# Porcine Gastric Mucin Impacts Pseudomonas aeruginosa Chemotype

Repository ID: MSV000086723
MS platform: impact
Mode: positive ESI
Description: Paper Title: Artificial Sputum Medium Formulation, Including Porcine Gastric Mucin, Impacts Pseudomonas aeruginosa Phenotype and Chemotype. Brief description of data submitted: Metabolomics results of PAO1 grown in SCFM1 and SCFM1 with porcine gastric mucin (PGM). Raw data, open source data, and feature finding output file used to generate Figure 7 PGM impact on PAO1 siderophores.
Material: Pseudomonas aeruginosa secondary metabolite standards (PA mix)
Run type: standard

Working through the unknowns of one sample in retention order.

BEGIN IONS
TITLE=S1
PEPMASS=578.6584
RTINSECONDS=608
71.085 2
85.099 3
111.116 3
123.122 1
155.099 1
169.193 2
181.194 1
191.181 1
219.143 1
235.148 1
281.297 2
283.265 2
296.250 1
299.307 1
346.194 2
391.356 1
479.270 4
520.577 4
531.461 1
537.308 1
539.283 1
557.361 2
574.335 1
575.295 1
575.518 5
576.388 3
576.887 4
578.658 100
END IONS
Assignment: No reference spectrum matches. Formula: undetermined. Small ions: 111.116 C8H15+, 71.085 C5H11+.

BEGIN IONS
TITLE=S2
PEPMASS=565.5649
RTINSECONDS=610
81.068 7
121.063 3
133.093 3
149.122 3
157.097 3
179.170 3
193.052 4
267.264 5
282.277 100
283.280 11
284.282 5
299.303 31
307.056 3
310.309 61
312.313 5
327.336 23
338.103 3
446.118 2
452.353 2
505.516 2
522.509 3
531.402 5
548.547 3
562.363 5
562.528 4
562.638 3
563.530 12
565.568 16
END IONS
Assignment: [M+H]+ of C36H72N2O2; a weak lead is N-[2-(hexadecanoylamino)ethyl]octadecanamide, CCCCCCCCCCCCCCCCCC(=O)NCCNC(=O)CCCCCCCCCCCCCCC or something close to it. Confidence 0.67.
Structure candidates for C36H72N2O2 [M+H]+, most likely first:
  N-[2-(hexadecanoylamino)ethyl]octadecanamide, CCCCCCCCCCCCCCCCCC(=O)NCCNC(=O)CCCCCCCCCCCCCCC: 0.67
  something else: 0.33
Assigned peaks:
  282.277 C18H36NO+
  299.303 C18H39N2O+
  310.309 C20H40NO+
  327.336 C20H43N2O+
  565.568 precursor

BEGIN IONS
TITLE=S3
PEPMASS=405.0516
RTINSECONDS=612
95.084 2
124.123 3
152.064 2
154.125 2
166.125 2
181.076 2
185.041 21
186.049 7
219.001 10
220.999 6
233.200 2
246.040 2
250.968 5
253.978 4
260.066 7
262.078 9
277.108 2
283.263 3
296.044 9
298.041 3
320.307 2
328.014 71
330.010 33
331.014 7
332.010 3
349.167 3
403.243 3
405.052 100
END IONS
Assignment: Ion C24H18ClS2+, likely [M]+ of C24H18ClS2; structure open. Confidence 0.85.
Structure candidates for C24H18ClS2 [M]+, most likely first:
  Clc1ccc(Sc2ccc([S+](c3ccccc3)c3ccccc3)cc2)cc1 (in silico): 0.18
  (4-chlorophenyl)-phenyl-(4-phenylsulfanylphenyl)sulfanium, Clc1ccc([S+](c2ccccc2)c2ccc(Sc3ccccc3)cc2)cc1: 0.08
  something else: 0.74
Assigned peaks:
  185.041 C12H9S+
  219.001 C12H8ClS+
  262.078 C18H14S+•
  328.014 C18H13ClS2+•
  405.052 precursor

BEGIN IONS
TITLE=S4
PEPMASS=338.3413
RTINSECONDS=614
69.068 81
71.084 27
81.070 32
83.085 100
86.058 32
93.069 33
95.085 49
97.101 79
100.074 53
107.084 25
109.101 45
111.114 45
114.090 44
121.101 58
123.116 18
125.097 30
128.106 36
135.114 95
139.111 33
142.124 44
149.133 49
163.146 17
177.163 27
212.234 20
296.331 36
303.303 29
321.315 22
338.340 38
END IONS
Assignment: Tentatively the lipid FA 22:1 amide (C22H43NO, [M+H]+). Confidence 0.55.
Assigned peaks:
  71.084 C5H11+
  81.070 C6H9+
  83.085 C6H11+
  93.069 C7H9+
  95.085 C7H11+
  97.101 C7H13+
  100.074 C5H10NO+
  107.084 C8H11+
  109.101 C8H13+
  114.090 C6H12NO+
  121.101 C9H13+
  123.116 C9H15+
  128.106 C7H14NO+
  139.111 C9H15O+
  149.133 C11H17+
  177.163 C13H21+
  296.331 C20H42N+
  303.303 C22H39+
  321.315 C22H41O+
  338.340 precursor

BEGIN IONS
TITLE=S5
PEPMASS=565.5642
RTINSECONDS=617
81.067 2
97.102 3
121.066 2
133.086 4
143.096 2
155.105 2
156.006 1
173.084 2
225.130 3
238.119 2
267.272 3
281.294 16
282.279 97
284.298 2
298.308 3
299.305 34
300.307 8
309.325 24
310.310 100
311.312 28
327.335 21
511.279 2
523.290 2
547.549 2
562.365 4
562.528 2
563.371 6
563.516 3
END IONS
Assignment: [M+H]+ of C36H72N2O2; probably N-[2-(hexadecanoylamino)ethyl]octadecanamide, CCCCCCCCCCCCCCCCCC(=O)NCCNC(=O)CCCCCCCCCCCCCCC or a near isomer. Confidence 0.72.
Structure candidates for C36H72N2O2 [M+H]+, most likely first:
  N-[2-(hexadecanoylamino)ethyl]octadecanamide, CCCCCCCCCCCCCCCCCC(=O)NCCNC(=O)CCCCCCCCCCCCCCC: 0.72
  something else: 0.28
Assigned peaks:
  281.294 C18H37N2+
  282.279 C18H36NO+
  299.305 C18H39N2O+
  309.325 C20H41N2+
  310.310 C20H40NO+
  327.335 C20H43N2O+

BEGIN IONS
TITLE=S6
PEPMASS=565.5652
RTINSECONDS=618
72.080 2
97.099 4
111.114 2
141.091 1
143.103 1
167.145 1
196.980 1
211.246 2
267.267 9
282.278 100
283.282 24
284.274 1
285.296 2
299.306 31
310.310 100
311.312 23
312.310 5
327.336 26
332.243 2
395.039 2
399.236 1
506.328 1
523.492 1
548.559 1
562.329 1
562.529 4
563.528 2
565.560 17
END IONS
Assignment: [M+H]+ of C36H72N2O2; probably N-[2-(hexadecanoylamino)ethyl]octadecanamide, CCCCCCCCCCCCCCCCCC(=O)NCCNC(=O)CCCCCCCCCCCCCCC or a near isomer. Confidence 0.71.
Structure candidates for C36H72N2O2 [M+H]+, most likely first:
  N-[2-(hexadecanoylamino)ethyl]octadecanamide, CCCCCCCCCCCCCCCCCC(=O)NCCNC(=O)CCCCCCCCCCCCCCC: 0.71
  something else: 0.29
Assigned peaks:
  267.267 C18H35O+
  282.278 C18H36NO+
  299.306 C18H39N2O+
  310.310 C20H40NO+
  327.336 C20H43N2O+
  565.560 precursor

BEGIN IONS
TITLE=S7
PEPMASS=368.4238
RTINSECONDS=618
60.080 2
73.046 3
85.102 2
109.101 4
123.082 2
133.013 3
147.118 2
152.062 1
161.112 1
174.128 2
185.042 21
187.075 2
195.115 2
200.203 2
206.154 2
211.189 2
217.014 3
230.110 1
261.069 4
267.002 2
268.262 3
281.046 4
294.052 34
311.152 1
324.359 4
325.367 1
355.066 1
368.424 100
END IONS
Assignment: Tentative composition C25H54N+. A better scan would help confirm this.

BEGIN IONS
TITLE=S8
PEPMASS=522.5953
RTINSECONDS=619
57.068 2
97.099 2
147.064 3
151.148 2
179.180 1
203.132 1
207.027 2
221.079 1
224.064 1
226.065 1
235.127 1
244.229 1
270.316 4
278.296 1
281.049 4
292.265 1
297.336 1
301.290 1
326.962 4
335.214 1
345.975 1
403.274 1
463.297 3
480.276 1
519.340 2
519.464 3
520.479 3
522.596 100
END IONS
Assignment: Tentative composition C36H76N+.

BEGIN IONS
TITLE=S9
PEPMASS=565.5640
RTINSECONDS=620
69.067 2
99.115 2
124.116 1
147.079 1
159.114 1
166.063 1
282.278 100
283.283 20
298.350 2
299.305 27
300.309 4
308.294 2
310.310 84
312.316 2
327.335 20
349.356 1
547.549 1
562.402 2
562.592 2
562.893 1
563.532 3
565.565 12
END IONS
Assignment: [M+H]+ of C36H72N2O2; probably N-[2-(hexadecanoylamino)ethyl]octadecanamide, CCCCCCCCCCCCCCCCCC(=O)NCCNC(=O)CCCCCCCCCCCCCCC or a near isomer. Confidence 0.71.
Structure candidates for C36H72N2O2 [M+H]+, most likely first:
  N-[2-(hexadecanoylamino)ethyl]octadecanamide, CCCCCCCCCCCCCCCCCC(=O)NCCNC(=O)CCCCCCCCCCCCCCC: 0.71
  something else: 0.29
Assigned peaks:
  282.278 C18H36NO+
  299.305 C18H39N2O+
  310.310 C20H40NO+
  327.335 C20H43N2O+
  565.565 precursor

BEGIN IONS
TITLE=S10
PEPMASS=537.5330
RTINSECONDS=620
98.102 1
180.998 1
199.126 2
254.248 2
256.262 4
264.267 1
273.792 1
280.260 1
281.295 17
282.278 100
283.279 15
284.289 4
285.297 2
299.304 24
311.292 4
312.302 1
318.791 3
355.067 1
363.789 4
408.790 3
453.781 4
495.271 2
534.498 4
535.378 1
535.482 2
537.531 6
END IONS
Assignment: [M+H]+ of C34H68N2O2; a weak lead is N-[2-(hexadecanoylamino)ethyl]hexadecanamide, CCCCCCCCCCCCCCCC(=O)NCCNC(=O)CCCCCCCCCCCCCCC or something close to it. Likely class: Fatty Acyls. Confidence 0.51.
Structure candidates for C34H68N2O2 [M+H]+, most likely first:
  N-[2-(hexadecanoylamino)ethyl]hexadecanamide, CCCCCCCCCCCCCCCC(=O)NCCNC(=O)CCCCCCCCCCCCCCC: 0.37
  something else: 0.63
Assigned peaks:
  281.295 C18H37N2+
  282.278 C18H36NO+
  299.304 C18H39N2O+
  311.292 C20H39O2+
  537.531 precursor

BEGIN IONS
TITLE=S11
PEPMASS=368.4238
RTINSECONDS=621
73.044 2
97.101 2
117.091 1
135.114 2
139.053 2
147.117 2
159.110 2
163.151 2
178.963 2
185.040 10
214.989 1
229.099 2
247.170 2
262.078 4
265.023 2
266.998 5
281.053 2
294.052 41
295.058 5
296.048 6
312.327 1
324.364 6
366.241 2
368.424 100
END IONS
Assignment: Tentative composition C25H54N+. A better scan would help confirm this.

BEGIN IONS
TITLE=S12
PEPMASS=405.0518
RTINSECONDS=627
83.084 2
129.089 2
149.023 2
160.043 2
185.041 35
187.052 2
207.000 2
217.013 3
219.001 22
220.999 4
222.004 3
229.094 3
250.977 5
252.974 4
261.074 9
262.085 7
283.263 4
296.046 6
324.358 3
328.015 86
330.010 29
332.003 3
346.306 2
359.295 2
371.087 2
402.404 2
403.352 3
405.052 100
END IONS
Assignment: Ion C24H18ClS2+, likely [M]+ of C24H18ClS2; structure open. Confidence 0.88.
Structure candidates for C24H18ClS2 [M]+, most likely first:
  Clc1ccc(Sc2ccc([S+](c3ccccc3)c3ccccc3)cc2)cc1 (in silico): 0.18
  (4-chlorophenyl)-phenyl-(4-phenylsulfanylphenyl)sulfanium, Clc1ccc([S+](c2ccccc2)c2ccc(Sc3ccccc3)cc2)cc1: 0.08
  something else: 0.74
Assigned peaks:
  185.041 C12H9S+
  219.001 C12H8ClS+
  328.015 C18H13ClS2+•
  405.052 precursor

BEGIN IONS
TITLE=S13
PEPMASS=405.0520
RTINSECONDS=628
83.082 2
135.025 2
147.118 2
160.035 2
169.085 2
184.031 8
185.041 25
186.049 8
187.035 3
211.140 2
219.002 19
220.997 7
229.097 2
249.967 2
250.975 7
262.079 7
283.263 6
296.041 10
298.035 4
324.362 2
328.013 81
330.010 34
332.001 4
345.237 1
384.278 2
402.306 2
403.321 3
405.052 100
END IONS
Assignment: Ion C24H18ClS2+, likely [M]+ of C24H18ClS2; structure open. Confidence 0.87.
Structure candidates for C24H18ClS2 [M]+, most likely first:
  Clc1ccc(Sc2ccc([S+](c3ccccc3)c3ccccc3)cc2)cc1 (in silico): 0.18
  (4-chlorophenyl)-phenyl-(4-phenylsulfanylphenyl)sulfanium, Clc1ccc([S+](c2ccccc2)c2ccc(Sc3ccccc3)cc2)cc1: 0.08
  something else: 0.74
Assigned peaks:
  185.041 C12H9S+
  219.002 C12H8ClS+
  250.975 C12H8ClS2+
  296.041 C18H13ClS+•
  328.013 C18H13ClS2+•
  405.052 precursor

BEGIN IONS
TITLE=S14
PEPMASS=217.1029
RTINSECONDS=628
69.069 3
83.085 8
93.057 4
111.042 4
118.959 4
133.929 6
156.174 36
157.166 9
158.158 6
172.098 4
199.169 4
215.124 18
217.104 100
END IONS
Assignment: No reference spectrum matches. Formula: undetermined.

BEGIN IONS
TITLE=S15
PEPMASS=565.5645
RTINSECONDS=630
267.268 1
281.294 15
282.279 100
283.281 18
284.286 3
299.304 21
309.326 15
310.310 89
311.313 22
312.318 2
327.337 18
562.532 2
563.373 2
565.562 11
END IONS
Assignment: [M+H]+ of C36H72N2O2; probably N-[2-(hexadecanoylamino)ethyl]octadecanamide, CCCCCCCCCCCCCCCCCC(=O)NCCNC(=O)CCCCCCCCCCCCCCC or a near isomer. Likely class: Fatty Acyls. Confidence 0.73.
Structure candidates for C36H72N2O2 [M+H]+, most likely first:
  N-[2-(hexadecanoylamino)ethyl]octadecanamide, CCCCCCCCCCCCCCCCCC(=O)NCCNC(=O)CCCCCCCCCCCCCCC: 0.73
  something else: 0.27
Assigned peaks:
  281.294 C18H37N2+
  282.279 C18H36NO+
  299.304 C18H39N2O+
  309.326 C20H41N2+
  310.310 C20H40NO+
  327.337 C20H43N2O+
  565.562 precursor

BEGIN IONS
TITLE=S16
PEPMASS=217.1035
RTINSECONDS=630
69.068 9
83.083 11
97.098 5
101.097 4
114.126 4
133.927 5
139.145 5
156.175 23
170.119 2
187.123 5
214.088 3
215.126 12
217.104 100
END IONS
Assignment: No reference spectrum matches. Formula: undetermined. Small ions: 101.097 C6H13O+.

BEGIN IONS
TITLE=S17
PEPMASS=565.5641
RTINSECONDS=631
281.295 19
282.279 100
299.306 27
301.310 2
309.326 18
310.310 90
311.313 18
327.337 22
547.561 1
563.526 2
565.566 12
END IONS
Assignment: [M+H]+ of C36H72N2O2; probably N-[2-(hexadecanoylamino)ethyl]octadecanamide, CCCCCCCCCCCCCCCCCC(=O)NCCNC(=O)CCCCCCCCCCCCCCC or a near isomer. Likely class: Fatty Acyls. Confidence 0.73.
Structure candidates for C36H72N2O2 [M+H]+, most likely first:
  N-[2-(hexadecanoylamino)ethyl]octadecanamide, CCCCCCCCCCCCCCCCCC(=O)NCCNC(=O)CCCCCCCCCCCCCCC: 0.73
  something else: 0.27
Assigned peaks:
  281.295 C18H37N2+
  282.279 C18H36NO+
  299.306 C18H39N2O+
  309.326 C20H41N2+
  310.310 C20H40NO+
  327.337 C20H43N2O+
  565.566 precursor

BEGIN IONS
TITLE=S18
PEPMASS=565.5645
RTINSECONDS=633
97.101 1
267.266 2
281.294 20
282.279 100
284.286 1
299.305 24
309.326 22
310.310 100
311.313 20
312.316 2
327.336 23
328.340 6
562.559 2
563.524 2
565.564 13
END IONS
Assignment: [M+H]+ of C36H72N2O2; probably N-[2-(hexadecanoylamino)ethyl]octadecanamide, CCCCCCCCCCCCCCCCCC(=O)NCCNC(=O)CCCCCCCCCCCCCCC or a near isomer. Likely class: Fatty Acyls. Confidence 0.73.
Structure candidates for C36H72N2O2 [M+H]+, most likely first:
  N-[2-(hexadecanoylamino)ethyl]octadecanamide, CCCCCCCCCCCCCCCCCC(=O)NCCNC(=O)CCCCCCCCCCCCCCC: 0.73
  something else: 0.27
Assigned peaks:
  281.294 C18H37N2+
  282.279 C18H36NO+
  299.305 C18H39N2O+
  309.326 C20H41N2+
  310.310 C20H40NO+
  327.336 C20H43N2O+
  565.564 precursor

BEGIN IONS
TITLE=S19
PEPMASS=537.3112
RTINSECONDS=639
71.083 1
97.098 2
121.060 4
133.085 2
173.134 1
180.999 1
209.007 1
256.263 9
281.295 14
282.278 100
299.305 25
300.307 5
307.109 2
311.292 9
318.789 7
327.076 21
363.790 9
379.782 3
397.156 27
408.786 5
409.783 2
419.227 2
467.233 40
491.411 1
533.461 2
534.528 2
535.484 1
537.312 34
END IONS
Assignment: Tentative composition C33H46O4P+. Much of the strong signal is not assigned to this ion.
